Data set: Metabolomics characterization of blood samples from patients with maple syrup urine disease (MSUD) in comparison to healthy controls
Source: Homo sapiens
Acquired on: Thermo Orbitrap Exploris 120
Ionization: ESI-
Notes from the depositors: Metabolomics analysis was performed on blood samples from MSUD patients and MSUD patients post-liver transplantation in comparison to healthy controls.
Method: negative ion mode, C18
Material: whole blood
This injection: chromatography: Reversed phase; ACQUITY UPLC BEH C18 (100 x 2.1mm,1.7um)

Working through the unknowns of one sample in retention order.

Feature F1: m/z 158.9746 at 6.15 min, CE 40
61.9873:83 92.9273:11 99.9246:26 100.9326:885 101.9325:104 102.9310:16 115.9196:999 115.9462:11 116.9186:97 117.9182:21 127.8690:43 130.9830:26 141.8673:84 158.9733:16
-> Likely inorganic or metal-containing ion.

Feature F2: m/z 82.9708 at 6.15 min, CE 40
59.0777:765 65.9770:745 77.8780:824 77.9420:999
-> Likely inorganic or metal-containing ion.

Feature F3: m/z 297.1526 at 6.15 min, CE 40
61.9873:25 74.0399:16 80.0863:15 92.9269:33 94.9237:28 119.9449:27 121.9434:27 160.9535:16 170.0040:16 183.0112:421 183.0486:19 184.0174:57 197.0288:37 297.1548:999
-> Candidate ion formulas, none certain: C16H25O3S- (score 0.09, explains 25%).

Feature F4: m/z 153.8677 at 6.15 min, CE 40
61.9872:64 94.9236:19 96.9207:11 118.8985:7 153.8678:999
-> Likely inorganic or metal-containing ion.

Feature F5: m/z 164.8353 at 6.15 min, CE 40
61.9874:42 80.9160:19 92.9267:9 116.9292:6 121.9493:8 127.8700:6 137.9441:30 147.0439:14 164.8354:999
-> Likely inorganic or metal-containing ion.

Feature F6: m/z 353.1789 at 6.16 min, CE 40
119.9448:32 170.0030:50[C7H6O3S-•] 183.0113:452[C8H7O3S-] 184.0166:74 196.9897:27[C8H5O4S-] 199.0045:55 211.0054:68[C9H7O4S-] 217.8757:32 297.1544:52 343.2429:23 353.1783:999[precursor]
-> Likely formula C19H30O4S ([M-H]-, ion C19H29O4S-).

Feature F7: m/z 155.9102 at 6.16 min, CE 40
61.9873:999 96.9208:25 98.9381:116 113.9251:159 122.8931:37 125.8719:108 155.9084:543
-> Likely inorganic or metal-containing ion. The spectrum may be mixed.

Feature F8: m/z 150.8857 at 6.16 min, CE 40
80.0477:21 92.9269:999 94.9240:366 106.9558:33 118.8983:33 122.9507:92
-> Likely inorganic or metal-containing ion.
